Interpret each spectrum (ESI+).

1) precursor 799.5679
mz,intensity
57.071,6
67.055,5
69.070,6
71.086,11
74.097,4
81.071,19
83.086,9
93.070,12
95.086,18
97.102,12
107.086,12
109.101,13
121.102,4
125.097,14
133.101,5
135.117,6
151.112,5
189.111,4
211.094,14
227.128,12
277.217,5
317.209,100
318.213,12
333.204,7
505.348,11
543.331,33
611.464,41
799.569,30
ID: By mass alone: 125.097 C8H13O+, 109.101 C8H13+, 107.086 C8H11+, 97.102 C7H13+, 95.086 C7H11+, 93.070 C7H9+, 83.086 C6H11+, 81.071 C6H9+, 71.086 C5H11+, 69.070 C5H9+, 57.071 C4H9+. Eluted at 568 s.

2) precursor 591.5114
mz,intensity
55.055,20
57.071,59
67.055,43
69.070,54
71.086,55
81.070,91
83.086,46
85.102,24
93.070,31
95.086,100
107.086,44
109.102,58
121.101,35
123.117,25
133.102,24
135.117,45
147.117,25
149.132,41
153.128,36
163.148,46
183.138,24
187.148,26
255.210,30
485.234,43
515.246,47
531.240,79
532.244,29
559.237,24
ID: By mass alone: 163.148 C12H19+, 153.128 C10H17O+, 149.132 C11H17+, 109.102 C8H13+, 107.086 C8H11+, 95.086 C7H11+, 93.070 C7H9+, 85.102 C6H13+, 83.086 C6H11+, 81.070 C6H9+, 71.086 C5H11+, 69.070 C5H9+, 67.055 C5H7+, 57.071 C4H9+, 55.055 C4H7+. Eluted at 574 s.

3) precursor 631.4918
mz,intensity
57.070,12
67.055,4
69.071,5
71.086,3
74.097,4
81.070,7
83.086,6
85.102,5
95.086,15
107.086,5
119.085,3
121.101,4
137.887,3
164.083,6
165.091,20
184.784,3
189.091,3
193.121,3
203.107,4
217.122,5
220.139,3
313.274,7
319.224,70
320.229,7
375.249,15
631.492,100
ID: By mass alone: 107.086 C8H11+, 95.086 C7H11+, 83.086 C6H11+, 81.070 C6H9+, 74.097 C4H12N+, 69.071 C5H9+, 67.055 C5H7+, 57.070 C4H9+. Eluted at 574 s.

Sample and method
Sample origin: Euphorbiaceae
Acquired on: Q-Exactive Plus
Preparation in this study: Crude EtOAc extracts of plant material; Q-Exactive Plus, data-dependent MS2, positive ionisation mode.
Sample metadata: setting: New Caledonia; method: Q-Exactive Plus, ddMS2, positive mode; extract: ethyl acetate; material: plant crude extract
Data set: New Caledonian Euphorbiaceae part1
Tags: euphorbiaceae, new-caledonia
